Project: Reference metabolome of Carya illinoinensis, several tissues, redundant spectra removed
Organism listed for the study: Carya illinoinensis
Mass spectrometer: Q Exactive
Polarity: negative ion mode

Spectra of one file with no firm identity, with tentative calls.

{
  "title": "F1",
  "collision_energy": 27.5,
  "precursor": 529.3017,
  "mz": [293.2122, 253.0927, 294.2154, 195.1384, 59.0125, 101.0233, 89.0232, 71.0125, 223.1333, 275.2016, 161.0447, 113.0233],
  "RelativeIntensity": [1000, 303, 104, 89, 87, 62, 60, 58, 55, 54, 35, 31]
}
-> Tentatively the lipid MGMG 18:3;O (C27H46O10, [M-H]-).
Annotated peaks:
- m/z 195.1384 C12H19O2-
- m/z 223.1333 C13H19O3-
- m/z 253.0927 C9H17O8-
- m/z 275.2016 C18H27O2-
- m/z 293.2122 C18H29O3-

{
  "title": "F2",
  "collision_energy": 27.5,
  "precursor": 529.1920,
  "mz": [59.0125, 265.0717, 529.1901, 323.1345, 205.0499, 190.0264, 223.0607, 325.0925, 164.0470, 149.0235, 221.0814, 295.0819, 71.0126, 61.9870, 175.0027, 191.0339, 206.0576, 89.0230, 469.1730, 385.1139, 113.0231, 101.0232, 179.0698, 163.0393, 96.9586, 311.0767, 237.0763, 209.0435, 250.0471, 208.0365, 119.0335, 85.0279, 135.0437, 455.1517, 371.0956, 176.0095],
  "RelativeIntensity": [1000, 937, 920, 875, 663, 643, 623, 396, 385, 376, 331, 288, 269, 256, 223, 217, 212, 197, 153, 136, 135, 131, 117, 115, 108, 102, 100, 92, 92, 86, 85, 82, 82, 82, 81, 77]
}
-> Ion formula C24H33O13-; adduct and structure open.
Annotated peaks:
- m/z 163.0393 C9H7O3-
- m/z 190.0264 C10H6O4-•
- m/z 205.0499 C11H9O4-
- m/z 221.0814 C12H13O4-
- m/z 223.0607 C11H11O5-
- m/z 237.0763 C12H13O5-
- m/z 265.0717 C13H13O6-
- m/z 295.0819 C14H15O7-
- m/z 311.0767 C14H15O8-
- m/z 323.1345 C13H23O9-
- m/z 325.0925 C15H17O8-
- m/z 385.1139 C17H21O10-
- m/z 469.1730 C22H29O11- (loss of C2H4O2)
- m/z 529.1901 precursor

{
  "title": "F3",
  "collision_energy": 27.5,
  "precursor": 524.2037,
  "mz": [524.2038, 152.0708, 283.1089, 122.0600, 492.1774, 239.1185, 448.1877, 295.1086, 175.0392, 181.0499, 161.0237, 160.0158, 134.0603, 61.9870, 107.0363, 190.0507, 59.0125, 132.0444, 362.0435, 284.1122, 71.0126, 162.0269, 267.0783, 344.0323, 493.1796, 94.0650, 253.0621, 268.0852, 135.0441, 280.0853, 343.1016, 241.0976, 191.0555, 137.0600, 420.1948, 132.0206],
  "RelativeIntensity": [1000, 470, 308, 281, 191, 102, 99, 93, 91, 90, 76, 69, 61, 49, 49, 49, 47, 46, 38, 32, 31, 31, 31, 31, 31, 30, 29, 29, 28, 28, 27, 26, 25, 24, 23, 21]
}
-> Ion formula C27H30N3O8-; adduct and structure open. Class: Tetrapyrroles and derivatives.
Annotated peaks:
- m/z 161.0237 C9H5O3-
- m/z 175.0392 C8H5N3O2-•
- m/z 190.0507 C10H8NO3-
- m/z 191.0555 C7H11O6-
- m/z 239.1185 C15H15N2O-
- m/z 241.0976 C14H13N2O2-
- m/z 253.0621 C14H9N2O3-
- m/z 267.0783 C15H11N2O3-
- m/z 283.1089 C16H15N2O3-
- m/z 295.1086 C17H15N2O3-
- m/z 448.1877 C25H26N3O5- (loss of C2H4O3)
- m/z 492.1774 C26H26N3O7- (loss of CH4O)
- m/z 524.2038 precursor

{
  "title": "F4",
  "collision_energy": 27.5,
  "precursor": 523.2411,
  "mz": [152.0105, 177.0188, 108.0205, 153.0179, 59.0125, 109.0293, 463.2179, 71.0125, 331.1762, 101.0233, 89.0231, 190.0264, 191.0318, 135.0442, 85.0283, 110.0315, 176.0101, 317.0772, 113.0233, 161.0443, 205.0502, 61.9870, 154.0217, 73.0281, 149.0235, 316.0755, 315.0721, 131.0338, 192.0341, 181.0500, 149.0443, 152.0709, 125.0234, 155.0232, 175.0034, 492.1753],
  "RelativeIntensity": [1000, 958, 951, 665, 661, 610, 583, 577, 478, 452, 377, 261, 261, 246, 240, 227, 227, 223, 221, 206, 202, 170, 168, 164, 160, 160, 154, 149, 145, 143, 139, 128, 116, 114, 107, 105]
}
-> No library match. Formula: undetermined. By mass alone: 109.0293 C6H5O2-, 108.0205 C4H2N3O-.

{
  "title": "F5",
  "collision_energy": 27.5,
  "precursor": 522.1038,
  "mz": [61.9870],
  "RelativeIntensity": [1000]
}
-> Reads as inorganic or metal-containing ion.

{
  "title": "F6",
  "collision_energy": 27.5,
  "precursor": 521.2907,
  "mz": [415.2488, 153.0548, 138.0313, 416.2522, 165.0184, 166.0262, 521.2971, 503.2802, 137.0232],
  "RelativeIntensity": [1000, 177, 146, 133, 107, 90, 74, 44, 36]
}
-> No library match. Formula: undetermined. By mass alone: 166.0262 C6H4N3O3-, 138.0313 C5H4N3O2-.

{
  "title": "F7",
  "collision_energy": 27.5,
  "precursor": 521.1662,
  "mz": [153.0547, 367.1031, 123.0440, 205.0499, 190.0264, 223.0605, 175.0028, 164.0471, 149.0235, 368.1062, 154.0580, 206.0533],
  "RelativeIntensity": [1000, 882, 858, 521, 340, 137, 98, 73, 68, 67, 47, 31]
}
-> Ion formula C25H29O12-; adduct and structure open.

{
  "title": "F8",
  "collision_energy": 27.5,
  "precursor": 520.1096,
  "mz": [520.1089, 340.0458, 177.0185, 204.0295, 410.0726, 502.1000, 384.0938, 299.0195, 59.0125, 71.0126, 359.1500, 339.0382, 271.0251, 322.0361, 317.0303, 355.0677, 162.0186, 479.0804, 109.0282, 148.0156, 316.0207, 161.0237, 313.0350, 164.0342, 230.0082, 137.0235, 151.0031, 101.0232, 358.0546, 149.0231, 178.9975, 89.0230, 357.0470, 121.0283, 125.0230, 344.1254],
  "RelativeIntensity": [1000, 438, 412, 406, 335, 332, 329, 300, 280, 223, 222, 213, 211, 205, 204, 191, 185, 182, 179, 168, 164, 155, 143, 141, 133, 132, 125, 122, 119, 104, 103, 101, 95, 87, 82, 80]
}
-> Likely formula C23H23NO13 ([M-H]-, ion C23H22NO13-).
Annotated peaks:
- m/z 161.0237 C9H5O3-
- m/z 204.0295 C10H6NO4-
- m/z 313.0350 C16H9O7-
- m/z 317.0303 C15H9O8-
- m/z 339.0382 C17H9NO7-•
- m/z 340.0458 C17H10NO7-
- m/z 355.0677 C15H15O10-
- m/z 357.0470 C14H13O11-
- m/z 358.0546 C14H14O11-•
- m/z 384.0938 C16H18NO10-
- m/z 410.0726 C17H16NO11-
- m/z 502.1000 C23H20NO12- (loss of H2O)
- m/z 520.1089 precursor

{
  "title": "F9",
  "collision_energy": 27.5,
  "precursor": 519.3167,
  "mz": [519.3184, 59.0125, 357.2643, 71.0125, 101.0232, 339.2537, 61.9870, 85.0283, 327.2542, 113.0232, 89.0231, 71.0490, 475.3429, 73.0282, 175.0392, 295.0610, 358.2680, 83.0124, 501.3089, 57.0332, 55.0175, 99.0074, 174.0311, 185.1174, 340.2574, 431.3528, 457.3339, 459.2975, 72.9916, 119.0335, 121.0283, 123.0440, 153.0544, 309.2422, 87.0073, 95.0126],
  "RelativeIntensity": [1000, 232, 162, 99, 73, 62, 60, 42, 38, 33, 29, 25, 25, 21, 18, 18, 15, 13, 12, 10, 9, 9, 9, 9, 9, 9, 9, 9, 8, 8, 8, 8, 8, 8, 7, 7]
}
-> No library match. Formula: undetermined. Precursor loses C6H10O5 to 357.2643, C6H12O6 to 339.2537.

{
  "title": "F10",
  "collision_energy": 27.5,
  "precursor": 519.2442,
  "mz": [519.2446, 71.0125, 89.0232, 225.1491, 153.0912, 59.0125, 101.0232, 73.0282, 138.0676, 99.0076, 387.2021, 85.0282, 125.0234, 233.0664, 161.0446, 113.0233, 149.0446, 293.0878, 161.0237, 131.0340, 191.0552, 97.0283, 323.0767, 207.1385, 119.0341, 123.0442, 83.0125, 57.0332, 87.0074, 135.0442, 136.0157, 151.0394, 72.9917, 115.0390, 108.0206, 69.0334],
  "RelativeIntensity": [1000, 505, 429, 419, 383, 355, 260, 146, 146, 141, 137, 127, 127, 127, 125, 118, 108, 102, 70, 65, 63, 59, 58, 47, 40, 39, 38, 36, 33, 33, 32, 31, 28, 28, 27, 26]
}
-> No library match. Formula: undetermined. Precursor loses C5H8O4 to 387.2021. By mass alone: 138.0676 C6H8N3O-, 108.0206 C4H2N3O-.

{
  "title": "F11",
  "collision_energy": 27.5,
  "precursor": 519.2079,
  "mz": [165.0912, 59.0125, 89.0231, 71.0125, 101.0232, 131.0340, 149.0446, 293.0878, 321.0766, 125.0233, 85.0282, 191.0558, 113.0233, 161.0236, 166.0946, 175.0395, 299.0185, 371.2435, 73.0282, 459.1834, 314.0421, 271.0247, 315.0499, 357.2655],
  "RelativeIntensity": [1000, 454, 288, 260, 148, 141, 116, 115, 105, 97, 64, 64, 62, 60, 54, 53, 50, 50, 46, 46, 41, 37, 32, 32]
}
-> Best ion formula, uncertain: C23H35O13-. The call may need more than this one scan.

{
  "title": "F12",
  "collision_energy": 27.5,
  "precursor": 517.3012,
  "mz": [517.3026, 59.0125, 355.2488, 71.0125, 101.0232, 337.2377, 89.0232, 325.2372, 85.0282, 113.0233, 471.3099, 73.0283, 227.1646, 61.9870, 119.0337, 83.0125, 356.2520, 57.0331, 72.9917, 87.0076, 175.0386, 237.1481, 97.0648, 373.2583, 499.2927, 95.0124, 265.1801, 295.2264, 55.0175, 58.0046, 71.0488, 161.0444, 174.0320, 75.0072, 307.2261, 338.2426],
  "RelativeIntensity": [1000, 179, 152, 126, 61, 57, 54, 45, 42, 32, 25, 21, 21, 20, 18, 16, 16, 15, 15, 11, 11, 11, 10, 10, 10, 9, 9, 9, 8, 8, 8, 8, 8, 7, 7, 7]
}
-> Ion formula C26H45O10-; adduct and structure open.

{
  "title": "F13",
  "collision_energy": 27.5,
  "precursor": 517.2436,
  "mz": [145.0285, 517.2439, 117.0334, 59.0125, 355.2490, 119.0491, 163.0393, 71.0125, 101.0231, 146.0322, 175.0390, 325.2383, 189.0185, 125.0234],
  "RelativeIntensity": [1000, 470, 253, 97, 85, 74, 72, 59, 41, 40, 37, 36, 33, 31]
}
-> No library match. Tentative formulas, best first: C22H38N4O8P- (93% of fragment height).

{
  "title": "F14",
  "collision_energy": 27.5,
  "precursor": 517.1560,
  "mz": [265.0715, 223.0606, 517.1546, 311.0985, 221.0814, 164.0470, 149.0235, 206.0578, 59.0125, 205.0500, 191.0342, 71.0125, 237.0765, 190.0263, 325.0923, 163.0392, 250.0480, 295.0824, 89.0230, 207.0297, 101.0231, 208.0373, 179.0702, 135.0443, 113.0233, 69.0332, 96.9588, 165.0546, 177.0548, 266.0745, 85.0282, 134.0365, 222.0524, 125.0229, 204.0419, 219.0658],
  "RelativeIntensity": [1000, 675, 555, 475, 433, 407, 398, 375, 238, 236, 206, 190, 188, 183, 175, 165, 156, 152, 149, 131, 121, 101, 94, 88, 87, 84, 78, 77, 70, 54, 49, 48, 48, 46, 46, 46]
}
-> Likely formula C22H30O14 ([M-H]-, ion C22H29O14-).
Annotated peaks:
- m/z 135.0443 C8H7O2-
- m/z 163.0392 C9H7O3-
- m/z 191.0342 C10H7O4-
- m/z 205.0500 C11H9O4-
- m/z 206.0578 C11H10O4-•
- m/z 207.0297 C10H7O5-
- m/z 208.0373 C10H8O5-•
- m/z 219.0658 C12H11O4-
- m/z 221.0814 C12H13O4-
- m/z 223.0606 C11H11O5-
- m/z 237.0765 C12H13O5-
- m/z 250.0480 C12H10O6-•
- m/z 265.0715 C13H13O6-
- m/z 295.0824 C14H15O7-
- m/z 311.0985 C11H19O10-
- m/z 325.0923 C15H17O8-
- m/z 517.1546 precursor

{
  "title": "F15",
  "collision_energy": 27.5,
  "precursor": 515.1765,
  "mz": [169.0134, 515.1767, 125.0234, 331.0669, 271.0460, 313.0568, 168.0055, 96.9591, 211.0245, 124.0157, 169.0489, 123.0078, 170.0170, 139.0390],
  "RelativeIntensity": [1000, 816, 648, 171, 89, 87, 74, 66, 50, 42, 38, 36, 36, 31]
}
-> Likely formula C23H32O13 ([M-H]-, ion C23H31O13-).

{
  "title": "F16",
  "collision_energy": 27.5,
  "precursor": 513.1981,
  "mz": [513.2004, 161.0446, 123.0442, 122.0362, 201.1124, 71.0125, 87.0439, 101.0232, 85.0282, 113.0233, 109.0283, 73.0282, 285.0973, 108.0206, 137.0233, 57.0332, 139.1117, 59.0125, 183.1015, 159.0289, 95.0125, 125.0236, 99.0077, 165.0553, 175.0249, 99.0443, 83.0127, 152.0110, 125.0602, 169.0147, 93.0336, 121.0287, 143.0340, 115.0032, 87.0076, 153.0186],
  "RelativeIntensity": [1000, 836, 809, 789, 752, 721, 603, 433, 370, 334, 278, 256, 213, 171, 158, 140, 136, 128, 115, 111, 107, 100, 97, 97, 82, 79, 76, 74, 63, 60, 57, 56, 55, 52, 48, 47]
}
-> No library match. Formula: undetermined. By mass alone: 122.0362 C5H4N3O-, 108.0206 C4H2N3O-.
